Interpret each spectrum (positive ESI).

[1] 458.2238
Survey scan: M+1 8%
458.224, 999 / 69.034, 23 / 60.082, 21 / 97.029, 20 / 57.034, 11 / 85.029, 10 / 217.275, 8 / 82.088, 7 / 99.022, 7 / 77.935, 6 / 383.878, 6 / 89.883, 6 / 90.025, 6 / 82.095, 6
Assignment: Tentative formulas, best first: C18H36NO12+ 0.39. Low-mass fragments fit 97.029 C5H5O2+, 85.029 C4H5O2+, 69.034 C4H5O+, 60.082 C3H10N+, 57.034 C3H5O+. Possible markers: 85.029 (the acylcarnitine marker). Retention 18.0 min.

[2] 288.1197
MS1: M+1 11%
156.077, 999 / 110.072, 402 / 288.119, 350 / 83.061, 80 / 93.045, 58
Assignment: Tentative formulas, best first: C11H18N3O6+ 0.88. If right, neutral C11H17N3O6, [M+H]+. Assuming C11H18N3O6+: assigned ions: 156.077 C6H10N3O2+, 110.072 C5H8N3+, 93.045 C5H5N2+, 83.061 C4H7N2+. Mass differences fit C5H8O4 to 156.077. Retention 11.8 min.

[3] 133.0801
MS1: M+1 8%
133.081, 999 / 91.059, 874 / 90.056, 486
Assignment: Composition C4H10N3O2+; not identified further. What was isolated is the M+1 isotope of that ion. Retention 11.0 min.

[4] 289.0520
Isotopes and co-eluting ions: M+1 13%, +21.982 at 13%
289.053, 999 precursor / 199.057, 28 / 115.037, 20 C3H8NaO3+ (loss of C6H6O6) / 271.043, 19 C9H12NaO8+ (loss of H2O) / 243.048, 16 C8H12NaO7+ (loss of CH2O2) / 156.077, 6 / 75.927, 5 / 107.867, 5
Assignment: Ion C9H14NaO9+, likely [M+Na]+ of C9H14O9; structure open. Another ion of the same compound would help confirm this. Confidence 0.80. Retention 12.1 min.

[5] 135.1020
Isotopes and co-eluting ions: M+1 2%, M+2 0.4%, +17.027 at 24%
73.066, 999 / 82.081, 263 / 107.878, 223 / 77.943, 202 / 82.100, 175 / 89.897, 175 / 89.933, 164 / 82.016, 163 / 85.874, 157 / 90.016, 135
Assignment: Ion C6H15O3+, likely [M+H]+ of C6H14O3; structure open. Much of the strong signal is not assigned to this ion. Retention 12.9 min.

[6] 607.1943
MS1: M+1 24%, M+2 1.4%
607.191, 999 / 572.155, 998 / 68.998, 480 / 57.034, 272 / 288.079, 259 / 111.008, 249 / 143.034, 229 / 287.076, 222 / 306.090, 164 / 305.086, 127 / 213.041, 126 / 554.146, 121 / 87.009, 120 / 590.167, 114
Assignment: Ion formula probably C21H36NO19+. What was isolated is the M+1 isotope of that ion. Confidence 0.62. Retention 9.1 min.

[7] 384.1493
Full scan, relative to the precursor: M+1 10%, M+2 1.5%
118.087, 999 C5H12NO2+ / 101.060, 191 C5H9O2+ / 55.055, 98 C4H7+ / 56.050, 77 C3H6N+ / 100.076, 70 C5H10NO+
Assignment: [M+H]+ of C14H25NO11; probably Gal.beta.1-4GlcNAc, CC(=O)NC1C(O)OC(CO)C(OC2OC(CO)C(O)C(O)C2O)C1O or a near isomer. Likely class: Organooxygen compounds. This scan alone may not settle the call. Confidence 0.84. Retention 12.0 min.
Chance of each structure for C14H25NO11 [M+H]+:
- Gal.beta.1-4GlcNAc, CC(=O)NC1C(O)OC(CO)C(OC2OC(CO)C(O)C(O)C2O)C1O 22%
- Glycan Lacto-N-biose, CC(=O)NC1C(O)OC(CO)C(O)C1OC1OC(CO)C(O)C(O)C1O 12%
- beta-Galp-(1->6)-GlcNAcp, CC(=O)NC1C(O)OC(COC2OC(CO)C(O)C(O)C2O)C(O)C1O 6%
- beta-GalpNAc-(1->2)-Galp, CC(=O)NC1C(OC2C(O)OC(CO)C(O)C2O)OC(CO)C(O)C1O 3%
- something else 57%

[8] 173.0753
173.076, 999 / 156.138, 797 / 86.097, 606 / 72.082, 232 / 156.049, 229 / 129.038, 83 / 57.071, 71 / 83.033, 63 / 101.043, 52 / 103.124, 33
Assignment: Ion formula probably C6H10N3O3+. What was isolated is the M+1 isotope of that ion. The spectrum may be mixed. Retention 12.7 min.

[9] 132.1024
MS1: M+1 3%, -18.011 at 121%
86.097, 999 C5H12N+ (loss of CH2O2) / 69.071, 718 C5H9+ (loss of CH5NO2) / 70.066, 682 C4H8N+ (loss of C2H6O2) / 114.091, 647 C6H12NO+ (loss of H2O) / 132.102, 593 precursor / 115.076, 514 C6H11O2+ (loss of NH3) / 97.065, 305 C6H9O+ (loss of H2O + NH3) / 90.055, 284 C3H8NO2+ (loss of C3H6) / 86.010, 146 / 86.061, 122 C4H8NO+ (loss of C2H6O) / 55.055, 107 C4H7+ (loss of C2H7NO2) / 107.876, 99 / 72.045, 94 C3H6NO+ (loss of C3H8O) / 89.962, 92
Assignment: Ion C6H14NO2+, likely [M+H]+ of C6H13NO2; structure open. Confidence 0.77. Retention 10.6 min.
Chance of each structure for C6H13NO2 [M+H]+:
- 4-hydroxy-3-methylpentanamide, CC(O)C(C)CC(N)=O 7%
- 2-hydroxy-3-methylpentanamide, CCC(C)C(O)C(N)=O 6%
- something else 87%

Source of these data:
Species: Homo sapiens
Mass spectrometer: Thermo Q Exactive HF hybrid Orbitrap
Material: feces
Time: infancy
Clinical group: not peanut allergic (tolerant)
This injection: chromatography: HILIC; SeQuant ZIC-pHILIC (150 x 2.1 mm,5um); allergic infant: Tolerant infant
Dataset: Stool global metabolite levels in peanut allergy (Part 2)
